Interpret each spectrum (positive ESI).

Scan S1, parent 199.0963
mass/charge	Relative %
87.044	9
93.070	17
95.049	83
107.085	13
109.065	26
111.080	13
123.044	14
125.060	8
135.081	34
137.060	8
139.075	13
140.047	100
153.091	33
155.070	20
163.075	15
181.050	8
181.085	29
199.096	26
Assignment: Ion C10H15O4+, likely [M+H]+ of C10H14O4; structure open. A better scan would help confirm this. tR 0.9 min.
Peak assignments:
- m/z 199.096 C10H15O4+ precursor
- m/z 163.075 C10H11O2+ loss of 2 H2O
- m/z 155.070 C8H11O3+ loss of C2H4O
- m/z 153.091 C9H13O2+ loss of CH2O2
- m/z 140.047 C7H8O3+•
- m/z 139.075 C8H11O2+ loss of C2H4O2
- m/z 137.060 C8H9O2+ loss of C2H6O2
- m/z 135.081 C9H11O+ loss of CH2O2 + H2O
- m/z 125.060 C7H9O2+ loss of C3H6O2
- m/z 123.044 C7H7O2+ loss of C3H8O2
- m/z 111.080 C7H11O+ loss of C3H4O3
- m/z 109.065 C7H9O+ loss of C3H6O3
- m/z 107.085 C8H11+ loss of C2H4O4
- m/z 95.049 C6H7O+ loss of C4H8O3
- m/z 93.070 C7H9+ loss of C3H6O4
- m/z 87.044 C4H7O2+ loss of C6H8O2

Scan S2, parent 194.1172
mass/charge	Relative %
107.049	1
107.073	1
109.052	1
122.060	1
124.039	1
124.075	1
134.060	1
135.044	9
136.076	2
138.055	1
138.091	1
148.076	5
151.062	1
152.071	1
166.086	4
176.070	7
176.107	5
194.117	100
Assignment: Tentative composition C11H16NO2+. A better scan would help confirm this. tR 0.9 min.
Peak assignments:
- m/z 194.117 C11H16NO2+ precursor
- m/z 176.107 C11H14NO+ loss of H2O
- m/z 166.086 C9H12NO2+ loss of C2H4
- m/z 152.071 C8H10NO2+ loss of C3H6
- m/z 151.062 C8H9NO2+•
- m/z 148.076 C9H10NO+ loss of C2H6O
- m/z 138.091 C8H12NO+ loss of C3H4O
- m/z 138.055 C7H8NO2+ loss of C4H8
- m/z 136.076 C8H10NO+ loss of C3H6O
- m/z 135.044 C8H7O2+ loss of C3H9N
- m/z 134.060 C8H8NO+ loss of C3H8O
- m/z 124.075 C7H10NO+ loss of C4H6O
- m/z 124.039 C6H6NO2+ loss of C5H10
- m/z 122.060 C7H8NO+ loss of C4H8O
- m/z 109.052 C6H7NO+•
- m/z 107.073 C7H9N+•
- m/z 107.049 C7H7O+ loss of C4H9NO

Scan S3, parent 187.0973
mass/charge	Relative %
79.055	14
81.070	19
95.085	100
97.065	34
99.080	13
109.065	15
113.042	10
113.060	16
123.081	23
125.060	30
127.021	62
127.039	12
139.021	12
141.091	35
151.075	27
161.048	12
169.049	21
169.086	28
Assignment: Tentative composition C9H15O4+. tR 0.9 min.
Peak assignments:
- m/z 169.086 C9H13O3+ loss of H2O
- m/z 151.075 C9H11O2+ loss of 2 H2O
- m/z 141.091 C8H13O2+ loss of CH2O2
- m/z 127.039 C6H7O3+ loss of C3H8O
- m/z 125.060 C7H9O2+ loss of C2H6O2
- m/z 123.081 C8H11O+ loss of CH2O2 + H2O
- m/z 113.060 C6H9O2+ loss of C3H6O2
- m/z 109.065 C7H9O+ loss of C2H6O3
- m/z 99.080 C6H11O+ loss of C3H4O3
- m/z 97.065 C6H9O+ loss of C3H6O3
- m/z 95.085 C7H11+ loss of C2H4O4
- m/z 81.070 C6H9+ loss of C3H6O4
- m/z 79.055 C6H7+ loss of C3H8O4

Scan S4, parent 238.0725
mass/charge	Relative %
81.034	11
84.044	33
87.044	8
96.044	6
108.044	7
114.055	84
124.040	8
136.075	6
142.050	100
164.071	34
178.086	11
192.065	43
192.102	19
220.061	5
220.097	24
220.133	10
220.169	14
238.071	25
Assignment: Tentatively O=C(CN1C(=O)CCC1C(=O)O)c1ccco1 (C11H11NO5, [M+H]+). Class: Carboxylic acids and derivatives. tR 1.0 min.
Peak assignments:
- m/z 238.071 C11H12NO5+ precursor
- m/z 220.061 C11H10NO4+ loss of H2O
- m/z 192.065 C10H10NO3+ loss of CH2O2
- m/z 164.071 C9H10NO2+ loss of C2H2O3
- m/z 142.050 C6H8NO3+ loss of C5H4O2
- m/z 136.075 C8H10NO+ loss of C3H2O4
- m/z 124.040 C6H6NO2+ loss of C5H6O3
- m/z 114.055 C5H8NO2+ loss of C6H4O3
- m/z 108.044 C6H6NO+ loss of C5H6O4
- m/z 96.044 C5H6NO+ loss of C6H6O4
- m/z 87.044 C4H7O2+ loss of C7H5NO3
- m/z 84.044 C4H6NO+ loss of C7H6O4
- m/z 81.034 C5H5O+ loss of C6H7NO4
Possible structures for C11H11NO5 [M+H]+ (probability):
- O=C(CN1C(=O)CCC1C(=O)O)c1ccco1 64%
- something else 36%

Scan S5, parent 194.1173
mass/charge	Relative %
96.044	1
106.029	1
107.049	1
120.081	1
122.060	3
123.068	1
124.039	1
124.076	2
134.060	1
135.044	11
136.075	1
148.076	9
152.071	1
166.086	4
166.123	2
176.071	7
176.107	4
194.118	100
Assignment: Tentative composition C11H16NO2+. A better scan would help confirm this. tR 1.0 min.
Peak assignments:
- m/z 194.118 C11H16NO2+ precursor
- m/z 176.107 C11H14NO+ loss of H2O
- m/z 166.123 C10H16NO+ loss of CO
- m/z 166.086 C9H12NO2+ loss of C2H4
- m/z 152.071 C8H10NO2+ loss of C3H6
- m/z 148.076 C9H10NO+ loss of C2H6O
- m/z 136.075 C8H10NO+ loss of C3H6O
- m/z 135.044 C8H7O2+ loss of C3H9N
- m/z 134.060 C8H8NO+ loss of C3H8O
- m/z 124.076 C7H10NO+ loss of C4H6O
- m/z 124.039 C6H6NO2+ loss of C5H10
- m/z 122.060 C7H8NO+ loss of C4H8O
- m/z 120.081 C8H10N+ loss of C3H6O2
- m/z 107.049 C7H7O+ loss of C4H9NO
- m/z 106.029 C6H4NO+ loss of C5H12O
- m/z 96.044 C5H6NO+ loss of C6H10O
Possible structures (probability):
- isoproterenol, CC(C)NCC(O)c1ccc(O)c(O)c1 as [M+H-H2O]+ 10%
- 2-phenyl-2-(propan-2-ylamino)acetic acid, CC(C)NC(C(=O)O)c1ccccc1 as [M+H]+ 4%
- (4-carboxyphenyl)methyl-trimethylazanium, C[N+](C)(C)Cc1ccc(C(=O)O)cc1 as [M]+ 4%
- 2-phenyl-2-(propylamino)acetic acid, CCCNC(C(=O)O)c1ccccc1 as [M+H]+ 3%
- something else 79%

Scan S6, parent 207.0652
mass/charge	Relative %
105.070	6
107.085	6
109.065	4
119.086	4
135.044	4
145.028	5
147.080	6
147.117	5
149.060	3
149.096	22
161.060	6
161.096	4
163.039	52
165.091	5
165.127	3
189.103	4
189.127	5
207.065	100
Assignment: Tentative composition C11H11O4+. The call may need more than this one scan. tR 1.1 min.
Peak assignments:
- m/z 207.065 C11H11O4+ precursor
- m/z 163.039 C9H7O3+ loss of C2H4O
- m/z 161.060 C10H9O2+ loss of CH2O2
- m/z 149.060 C9H9O2+ loss of C2H2O2
- m/z 145.028 C9H5O2+ loss of C2H6O2
- m/z 135.044 C8H7O2+ loss of C3H4O2
- m/z 119.086 C9H11+ loss of C2O4
- m/z 109.065 C7H9O+ loss of C4H2O3
- m/z 107.085 C8H11+ loss of C3O4
- m/z 105.070 C8H9+ loss of C3H2O4

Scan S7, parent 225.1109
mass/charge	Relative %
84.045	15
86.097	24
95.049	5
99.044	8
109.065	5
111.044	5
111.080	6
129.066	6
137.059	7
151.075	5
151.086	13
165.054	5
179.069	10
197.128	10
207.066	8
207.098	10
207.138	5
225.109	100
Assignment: Losses from the precursor: C2H6O to 179.069. Low-mass fragments fit 111.080 C7H11O+, 109.065 C7H9O+, 86.097 C5H12N+. tR 1.1 min.

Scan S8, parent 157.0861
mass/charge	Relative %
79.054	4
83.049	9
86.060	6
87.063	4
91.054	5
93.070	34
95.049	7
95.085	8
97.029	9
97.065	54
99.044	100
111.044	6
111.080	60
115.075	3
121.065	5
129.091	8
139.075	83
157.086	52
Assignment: Composition C8H13O3+; not identified further. A better scan would help confirm this. tR 1.1 min.
Peak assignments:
- m/z 157.086 C8H13O3+ precursor
- m/z 139.075 C8H11O2+ loss of H2O
- m/z 129.091 C7H13O2+ loss of CO
- m/z 121.065 C8H9O+ loss of 2 H2O
- m/z 111.080 C7H11O+ loss of CH2O2
- m/z 111.044 C6H7O2+ loss of C2H6O
- m/z 99.044 C5H7O2+ loss of C3H6O
- m/z 97.065 C6H9O+ loss of C2H4O2
- m/z 97.029 C5H5O2+ loss of C3H8O
- m/z 95.085 C7H11+ loss of CH2O3
- m/z 95.049 C6H7O+ loss of C2H6O2
- m/z 93.070 C7H9+ loss of CH2O2 + H2O
- m/z 91.054 C7H7+ loss of CH6O3
- m/z 83.049 C5H7O+ loss of C3H6O2
- m/z 79.054 C6H7+ loss of C2H6O3

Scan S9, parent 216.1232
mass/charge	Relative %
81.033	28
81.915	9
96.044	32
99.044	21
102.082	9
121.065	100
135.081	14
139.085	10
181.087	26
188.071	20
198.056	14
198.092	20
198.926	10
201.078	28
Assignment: Tentative composition C10H18NO4+. tR 1.2 min.
Peak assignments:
- m/z 181.087 C10H13O3+ loss of H2O + NH3
- m/z 135.081 C9H11O+ loss of CH7NO3
- m/z 121.065 C8H9O+ loss of C2H9NO3
- m/z 99.044 C5H7O2+ loss of C5H11NO2
- m/z 81.033 C5H5O+ loss of C5H13NO3

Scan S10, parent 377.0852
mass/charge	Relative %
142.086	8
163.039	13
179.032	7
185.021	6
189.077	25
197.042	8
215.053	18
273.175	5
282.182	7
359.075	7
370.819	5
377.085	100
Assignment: Tentatively Chlorogenic Acid, O=C(C=Cc1ccc(O)c(O)c1)OC1CC(O)(C(=O)O)CC(O)C1O (C16H18O9, [M+Na]+). tR 1.2 min.
Peak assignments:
- m/z 377.085 C16H18NaO9+ precursor
- m/z 359.075 C16H16NaO8+ loss of H2O
- m/z 215.053 C7H12NaO6+ loss of C9H6O3
- m/z 197.042 C7H10NaO5+ loss of C9H8O4
- m/z 185.021 C9H6NaO3+ loss of C7H12O6
- m/z 179.032 C7H8NaO4+ loss of C9H10O5
- m/z 163.039 C9H7O3+
Possible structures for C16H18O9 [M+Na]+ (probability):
- Chlorogenic Acid, O=C(C=Cc1ccc(O)c(O)c1)OC1CC(O)(C(=O)O)CC(O)C1O 52%
- O=C(C=Cc1ccc(O)c(O)c1)OC1CC(O)CC(O)(C(=O)O)C1O 4%
- O=C(C=Cc1cc(O)cc(O)c1)OC1CC(O)(C(=O)O)CC(O)C1O 3%
- something else 41%

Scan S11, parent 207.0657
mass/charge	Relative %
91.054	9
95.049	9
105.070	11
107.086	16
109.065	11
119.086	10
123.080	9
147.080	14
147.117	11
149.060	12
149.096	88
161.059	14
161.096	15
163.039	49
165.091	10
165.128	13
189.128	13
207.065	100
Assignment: Composition C11H11O4+; not identified further. May be an in-source fragment. tR 1.2 min.
Peak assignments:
- m/z 207.065 C11H11O4+ precursor
- m/z 163.039 C9H7O3+ loss of C2H4O
- m/z 161.059 C10H9O2+ loss of CH2O2
- m/z 149.060 C9H9O2+ loss of C2H2O2
- m/z 123.080 C8H11O+ loss of C3O3
- m/z 119.086 C9H11+ loss of C2O4
- m/z 109.065 C7H9O+ loss of C4H2O3
- m/z 107.086 C8H11+ loss of C3O4
- m/z 105.070 C8H9+ loss of C3H2O4
- m/z 95.049 C6H7O+ loss of C5H4O3
- m/z 91.054 C7H7+ loss of C4H4O4

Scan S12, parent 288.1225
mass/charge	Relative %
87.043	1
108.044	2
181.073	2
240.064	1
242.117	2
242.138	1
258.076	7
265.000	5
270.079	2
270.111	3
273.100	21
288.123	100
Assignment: Ion C16H18NO4+, likely [M+H]+ of C16H17NO4; structure open. tR 1.2 min.
Peak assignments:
- m/z 288.123 C16H18NO4+ precursor
- m/z 273.100 C15H15NO4+•
- m/z 258.076 C14H12NO4+ loss of C2H6
- m/z 242.117 C15H16NO2+ loss of CH2O2
- m/z 108.044 C6H6NO+ loss of C10H12O3
- m/z 87.043 C4H7O2+

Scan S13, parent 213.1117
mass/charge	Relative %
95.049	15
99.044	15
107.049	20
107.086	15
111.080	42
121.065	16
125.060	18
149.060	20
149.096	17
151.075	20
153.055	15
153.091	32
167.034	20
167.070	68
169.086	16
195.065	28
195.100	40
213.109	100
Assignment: Losses from the precursor: H2O to 195.100, C2H6O to 167.070, C2H4O2 to 153.091, CH2O2 + H2O to 149.096. Low-mass fragments fit 153.055 C8H9O3+, 149.096 C10H13O+, 125.060 C7H9O2+, 121.065 C8H9O+, 111.080 C7H11O+, 107.086 C8H11+, 107.049 C7H7O+, 99.044 C5H7O2+, 95.049 C6H7O+. tR 1.3 min.

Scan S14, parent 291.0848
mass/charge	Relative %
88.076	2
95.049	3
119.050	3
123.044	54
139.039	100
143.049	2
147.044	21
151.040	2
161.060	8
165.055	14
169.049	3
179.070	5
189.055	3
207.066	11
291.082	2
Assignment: Likely epicatechin, Oc1cc(O)c2c(c1)OC(c1ccc(O)c(O)c1)C(O)C2 (C15H14O6, [M+H]+). Class: Flavonoids. tR 1.3 min.
Peak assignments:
- m/z 207.066 C11H11O4+ loss of C4H4O2
- m/z 179.070 C10H11O3+ loss of C5H4O3
- m/z 165.055 C9H9O3+ loss of C6H6O3
- m/z 161.060 C10H9O2+ loss of C5H6O4
- m/z 147.044 C9H7O2+ loss of C6H8O4
- m/z 139.039 C7H7O3+ loss of C8H8O3
- m/z 123.044 C7H7O2+ loss of C8H8O4
Possible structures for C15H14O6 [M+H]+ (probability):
- epicatechin, Oc1cc(O)c2c(c1)OC(c1ccc(O)c(O)c1)C(O)C2 84%
- something else 16%

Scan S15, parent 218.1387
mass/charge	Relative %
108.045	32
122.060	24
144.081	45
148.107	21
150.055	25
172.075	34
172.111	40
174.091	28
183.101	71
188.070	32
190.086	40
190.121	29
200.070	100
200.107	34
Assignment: Tentative composition C10H20NO4+. tR 1.4 min.

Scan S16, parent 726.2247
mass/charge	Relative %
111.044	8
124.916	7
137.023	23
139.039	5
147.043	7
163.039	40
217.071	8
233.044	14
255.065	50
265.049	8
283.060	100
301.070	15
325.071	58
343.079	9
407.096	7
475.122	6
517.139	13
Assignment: Tentative composition C32H40NO18+. tR 1.4 min.
Peak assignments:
- m/z 517.139 C18H29O17+
- m/z 475.122 C23H23O11+
- m/z 407.096 C19H19O10+
- m/z 325.071 C18H13O6+
- m/z 301.070 C16H13O6+
- m/z 283.060 C16H11O5+
- m/z 265.049 C16H9O4+
- m/z 255.065 C15H11O4+
- m/z 233.044 C12H9O5+
- m/z 217.071 C9H13O6+
- m/z 163.039 C9H7O3+
- m/z 147.043 C9H7O2+
- m/z 139.039 C7H7O3+
- m/z 137.023 C7H5O3+
- m/z 111.044 C6H7O2+

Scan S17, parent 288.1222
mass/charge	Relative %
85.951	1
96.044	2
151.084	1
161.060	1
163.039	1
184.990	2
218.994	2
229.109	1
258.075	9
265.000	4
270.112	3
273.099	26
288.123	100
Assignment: Ion C16H18NO4+, likely [M+H]+ of C16H17NO4; structure open. tR 1.4 min.
Peak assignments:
- m/z 288.123 C16H18NO4+ precursor
- m/z 273.099 C15H15NO4+•
- m/z 270.112 C16H16NO3+ loss of H2O
- m/z 258.075 C14H12NO4+ loss of C2H6
- m/z 163.039 C9H7O3+ loss of C7H11NO
- m/z 161.060 C10H9O2+ loss of C6H9NO2
- m/z 96.044 C5H6NO+ loss of C11H12O3

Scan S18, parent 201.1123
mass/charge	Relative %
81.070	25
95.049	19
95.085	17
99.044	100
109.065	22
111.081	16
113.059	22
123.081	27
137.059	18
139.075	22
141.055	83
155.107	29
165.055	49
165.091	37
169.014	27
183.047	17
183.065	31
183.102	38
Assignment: Ion C10H17O4+, likely [M+H]+ of C10H16O4; structure open. tR 1.4 min.
Peak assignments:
- m/z 183.102 C10H15O3+ loss of H2O
- m/z 165.091 C10H13O2+ loss of 2 H2O
- m/z 155.107 C9H15O2+ loss of CH2O2
- m/z 141.055 C7H9O3+ loss of C3H8O
- m/z 139.075 C8H11O2+ loss of C2H6O2
- m/z 137.059 C8H9O2+ loss of C2H8O2
- m/z 123.081 C8H11O+ loss of C2H6O3
- m/z 113.059 C6H9O2+ loss of C4H8O2
- m/z 111.081 C7H11O+ loss of C3H6O3
- m/z 109.065 C7H9O+ loss of C3H8O3
- m/z 99.044 C5H7O2+ loss of C5H10O2
- m/z 95.085 C7H11+ loss of C3H6O4
- m/z 95.049 C6H7O+ loss of C4H10O3
- m/z 81.070 C6H9+ loss of C4H8O4

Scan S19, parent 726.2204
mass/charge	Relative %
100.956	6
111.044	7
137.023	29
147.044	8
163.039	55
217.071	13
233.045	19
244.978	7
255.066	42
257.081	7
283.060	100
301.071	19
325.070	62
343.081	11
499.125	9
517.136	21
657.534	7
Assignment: Tentative composition C32H40NO18+. tR 1.4 min.
Peak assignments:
- m/z 517.136 C25H25O12+
- m/z 499.125 C25H23O11+
- m/z 343.081 C18H15O7+
- m/z 325.070 C18H13O6+
- m/z 301.071 C16H13O6+
- m/z 283.060 C16H11O5+
- m/z 257.081 C15H13O4+
- m/z 255.066 C15H11O4+
- m/z 244.978 C4H5O12+
- m/z 233.045 C12H9O5+
- m/z 217.071 C9H13O6+
- m/z 163.039 C9H7O3+
- m/z 147.044 C9H7O2+
- m/z 137.023 C7H5O3+
- m/z 111.044 C6H7O2+

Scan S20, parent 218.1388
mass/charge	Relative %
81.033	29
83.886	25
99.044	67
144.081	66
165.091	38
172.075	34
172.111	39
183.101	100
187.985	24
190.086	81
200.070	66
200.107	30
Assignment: Composition C10H20NO4+; not identified further. tR 1.4 min.

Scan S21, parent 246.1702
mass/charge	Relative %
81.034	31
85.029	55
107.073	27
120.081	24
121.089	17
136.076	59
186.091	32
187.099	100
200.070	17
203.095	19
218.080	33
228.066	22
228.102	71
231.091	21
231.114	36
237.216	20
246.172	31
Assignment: Tentative composition C12H24NO4+. tR 1.4 min.

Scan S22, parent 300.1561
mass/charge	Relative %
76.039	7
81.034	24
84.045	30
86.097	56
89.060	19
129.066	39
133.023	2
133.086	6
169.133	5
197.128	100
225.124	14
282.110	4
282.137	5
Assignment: Ion C13H22N3O5+, likely [M+H]+ of C13H21N3O5; structure open. tR 1.5 min.
Peak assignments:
- m/z 225.124 C11H17N2O3+ loss of C2H5NO2
- m/z 197.128 C10H17N2O2+ loss of C3H5NO3
- m/z 169.133 C9H17N2O+ loss of C4H5NO4
- m/z 133.086 C6H13O3+ loss of C7H9N3O2
- m/z 129.066 C5H9N2O2+ loss of C8H13NO3
- m/z 89.060 C4H9O2+
- m/z 86.097 C5H12N+
- m/z 84.045 C4H6NO+
- m/z 81.034 C5H5O+
- m/z 76.039 C2H6NO2+

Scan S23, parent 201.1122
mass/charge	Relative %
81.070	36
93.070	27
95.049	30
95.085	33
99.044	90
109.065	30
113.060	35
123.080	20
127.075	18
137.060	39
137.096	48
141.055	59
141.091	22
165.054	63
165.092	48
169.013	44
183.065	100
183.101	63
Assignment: Ion C10H17O4+, likely [M+H]+ of C10H16O4; structure open. tR 1.5 min.
Peak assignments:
- m/z 183.101 C10H15O3+ loss of H2O
- m/z 165.092 C10H13O2+ loss of 2 H2O
- m/z 141.091 C8H13O2+ loss of C2H4O2
- m/z 141.055 C7H9O3+ loss of C3H8O
- m/z 137.096 C9H13O+ loss of CH2O2 + H2O
- m/z 137.060 C8H9O2+ loss of C2H8O2
- m/z 127.075 C7H11O2+ loss of C3H6O2
- m/z 123.080 C8H11O+ loss of C2H6O3
- m/z 113.060 C6H9O2+ loss of C4H8O2
- m/z 109.065 C7H9O+ loss of C3H8O3
- m/z 99.044 C5H7O2+ loss of C5H10O2
- m/z 95.085 C7H11+ loss of C3H6O4
- m/z 95.049 C6H7O+ loss of C4H10O3
- m/z 93.070 C7H9+ loss of C3H8O4
- m/z 81.070 C6H9+ loss of C4H8O4

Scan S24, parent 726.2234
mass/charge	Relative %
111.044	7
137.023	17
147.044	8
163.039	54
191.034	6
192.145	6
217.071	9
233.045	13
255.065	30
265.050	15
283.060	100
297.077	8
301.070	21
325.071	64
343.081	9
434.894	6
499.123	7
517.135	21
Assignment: Tentative composition C32H40NO18+. tR 1.5 min.
Peak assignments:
- m/z 517.135 C25H25O12+
- m/z 499.123 C25H23O11+
- m/z 343.081 C18H15O7+
- m/z 325.071 C18H13O6+
- m/z 301.070 C16H13O6+
- m/z 283.060 C16H11O5+
- m/z 265.050 C16H9O4+
- m/z 255.065 C15H11O4+
- m/z 233.045 C12H9O5+
- m/z 217.071 C9H13O6+
- m/z 191.034 C10H7O4+
- m/z 163.039 C9H7O3+
- m/z 147.044 C9H7O2+
- m/z 137.023 C7H5O3+
- m/z 111.044 C6H7O2+

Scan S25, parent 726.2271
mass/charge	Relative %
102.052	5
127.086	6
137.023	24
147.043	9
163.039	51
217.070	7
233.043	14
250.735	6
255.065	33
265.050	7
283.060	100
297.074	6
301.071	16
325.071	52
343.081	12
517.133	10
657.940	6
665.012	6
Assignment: Tentative composition C32H40NO18+. tR 1.5 min.
Peak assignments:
- m/z 517.133 C25H25O12+
- m/z 343.081 C18H15O7+
- m/z 325.071 C18H13O6+
- m/z 301.071 C16H13O6+
- m/z 283.060 C16H11O5+
- m/z 265.050 C16H9O4+
- m/z 255.065 C15H11O4+
- m/z 217.070 C9H13O6+
- m/z 163.039 C9H7O3+
- m/z 147.043 C9H7O2+
- m/z 137.023 C7H5O3+

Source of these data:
Organism listed for the study: Homo sapiens
Instrument: Q Exactive
Study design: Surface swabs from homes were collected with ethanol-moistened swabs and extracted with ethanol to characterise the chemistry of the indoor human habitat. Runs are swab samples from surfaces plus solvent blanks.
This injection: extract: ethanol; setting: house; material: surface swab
Title: Homechem LCMS data
